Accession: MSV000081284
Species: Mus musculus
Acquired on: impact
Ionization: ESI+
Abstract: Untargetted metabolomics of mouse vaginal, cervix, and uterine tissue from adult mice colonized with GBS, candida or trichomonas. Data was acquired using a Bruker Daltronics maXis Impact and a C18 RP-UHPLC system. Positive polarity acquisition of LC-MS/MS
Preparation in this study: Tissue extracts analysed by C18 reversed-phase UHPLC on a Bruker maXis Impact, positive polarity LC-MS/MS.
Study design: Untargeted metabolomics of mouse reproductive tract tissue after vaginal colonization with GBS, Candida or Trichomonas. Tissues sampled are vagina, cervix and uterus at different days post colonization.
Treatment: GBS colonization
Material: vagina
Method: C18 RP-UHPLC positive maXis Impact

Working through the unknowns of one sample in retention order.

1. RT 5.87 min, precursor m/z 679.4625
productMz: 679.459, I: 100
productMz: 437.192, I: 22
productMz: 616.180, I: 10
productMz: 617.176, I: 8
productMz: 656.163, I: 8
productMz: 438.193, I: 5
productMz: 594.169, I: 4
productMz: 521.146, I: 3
Ion formula C33H68NaO12+; adduct and structure open. This ion alone may not settle the call.

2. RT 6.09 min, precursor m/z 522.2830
productMz: 184.073, I: 100, annotation: C5H15NO4P+
productMz: 337.273, I: 50, annotation: C21H37O3+
productMz: 338.275, I: 13
productMz: 155.009, I: 11
productMz: 173.021, I: 10, annotation: C3H10O6P+
productMz: 350.270, I: 7, annotation: C21H36NO3+
productMz: 98.986, I: 7
productMz: 263.235, I: 5
productMz: 185.077, I: 5
productMz: 88.041, I: 5
productMz: 95.087, I: 3
productMz: 125.000, I: 3
productMz: 481.232, I: 3
productMz: 109.102, I: 3
Tentatively the lipid LPS 18:2 (C24H44NO9P, [M+H]+).

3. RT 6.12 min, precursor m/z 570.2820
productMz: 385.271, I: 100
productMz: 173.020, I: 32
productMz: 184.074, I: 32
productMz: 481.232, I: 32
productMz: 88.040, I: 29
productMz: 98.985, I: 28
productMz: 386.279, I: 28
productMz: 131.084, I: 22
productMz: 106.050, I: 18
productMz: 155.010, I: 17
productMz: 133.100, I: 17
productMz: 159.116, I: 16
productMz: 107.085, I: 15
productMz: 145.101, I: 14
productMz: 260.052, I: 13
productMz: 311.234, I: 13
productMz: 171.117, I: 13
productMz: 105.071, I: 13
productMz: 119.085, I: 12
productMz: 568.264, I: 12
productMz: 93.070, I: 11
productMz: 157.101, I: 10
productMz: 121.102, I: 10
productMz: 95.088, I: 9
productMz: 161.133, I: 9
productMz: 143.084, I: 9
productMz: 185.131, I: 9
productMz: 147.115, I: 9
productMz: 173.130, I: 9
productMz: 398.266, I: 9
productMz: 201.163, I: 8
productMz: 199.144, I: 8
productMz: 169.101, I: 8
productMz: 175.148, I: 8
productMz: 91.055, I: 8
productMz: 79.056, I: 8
Ion formula C28H45NO9P+; adduct and structure open.

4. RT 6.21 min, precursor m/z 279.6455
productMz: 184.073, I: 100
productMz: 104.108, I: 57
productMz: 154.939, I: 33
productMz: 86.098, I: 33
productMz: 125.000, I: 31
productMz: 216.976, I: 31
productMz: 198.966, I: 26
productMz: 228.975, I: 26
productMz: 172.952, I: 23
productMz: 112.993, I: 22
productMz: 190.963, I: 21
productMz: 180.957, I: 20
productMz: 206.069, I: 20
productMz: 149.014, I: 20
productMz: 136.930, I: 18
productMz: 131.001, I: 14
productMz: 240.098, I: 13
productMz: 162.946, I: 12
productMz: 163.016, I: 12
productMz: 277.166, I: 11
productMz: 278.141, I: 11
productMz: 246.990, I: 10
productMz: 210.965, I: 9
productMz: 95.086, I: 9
Not annotated.

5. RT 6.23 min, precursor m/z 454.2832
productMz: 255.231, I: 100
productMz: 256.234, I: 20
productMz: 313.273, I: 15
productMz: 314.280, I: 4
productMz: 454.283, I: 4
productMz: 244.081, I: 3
Tentative formulas, best first: C21H44NO7S+ (score 0.11, explains 67%).

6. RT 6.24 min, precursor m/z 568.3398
productMz: 184.073, I: 100, annotation: C5H15NO4P+
productMz: 104.108, I: 33, annotation: C5H14NO+
productMz: 507.249, I: 30
productMz: 568.336, I: 19, annotation: C30H51NO7P+ precursor
productMz: 508.253, I: 9
productMz: 385.274, I: 9
productMz: 131.086, I: 6, annotation: C10H11+
productMz: 146.979, I: 6
productMz: 313.271, I: 4
productMz: 129.072, I: 4
productMz: 185.073, I: 3
productMz: 550.342, I: 3
productMz: 566.323, I: 3
Likely the lipid LPC 22:6 (C30H50NO7P, [M+H]+).

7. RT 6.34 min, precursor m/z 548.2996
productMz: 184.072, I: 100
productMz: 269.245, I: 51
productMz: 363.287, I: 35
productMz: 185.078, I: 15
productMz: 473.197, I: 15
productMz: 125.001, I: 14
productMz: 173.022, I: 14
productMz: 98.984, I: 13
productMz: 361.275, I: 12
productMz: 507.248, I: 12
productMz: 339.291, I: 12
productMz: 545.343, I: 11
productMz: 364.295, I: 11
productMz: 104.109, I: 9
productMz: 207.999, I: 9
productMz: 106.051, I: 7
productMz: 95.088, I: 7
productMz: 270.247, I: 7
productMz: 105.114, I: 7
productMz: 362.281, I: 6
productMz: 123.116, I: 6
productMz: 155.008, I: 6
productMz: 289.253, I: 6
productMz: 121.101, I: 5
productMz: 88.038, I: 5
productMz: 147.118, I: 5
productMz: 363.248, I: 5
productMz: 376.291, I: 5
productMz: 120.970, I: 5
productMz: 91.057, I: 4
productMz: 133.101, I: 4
By mass alone: 147.118 C11H15+, 123.116 C9H15+, 121.101 C9H13+, 105.114 C3H13N4+.

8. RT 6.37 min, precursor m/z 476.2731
productMz: 433.232, I: 100, annotation: C19H39NaO7P+ loss of C2H5N
productMz: 313.272, I: 32
productMz: 255.231, I: 18, annotation: C16H31O2+
productMz: 476.272, I: 16, annotation: C21H44NNaO7P+ precursor
productMz: 434.237, I: 16
productMz: 415.220, I: 11
productMz: 120.966, I: 10
productMz: 314.276, I: 10
productMz: 195.000, I: 9
productMz: 405.161, I: 9
productMz: 102.092, I: 6, annotation: C5H12NO+
productMz: 256.234, I: 5
productMz: 176.993, I: 5, annotation: C3H7NaO5P+
productMz: 353.275, I: 5
productMz: 228.975, I: 4
productMz: 416.237, I: 4
Tentatively the lipid LPE 16:0 (C21H44NO7P, [M+Na]+). A better scan would help confirm this.
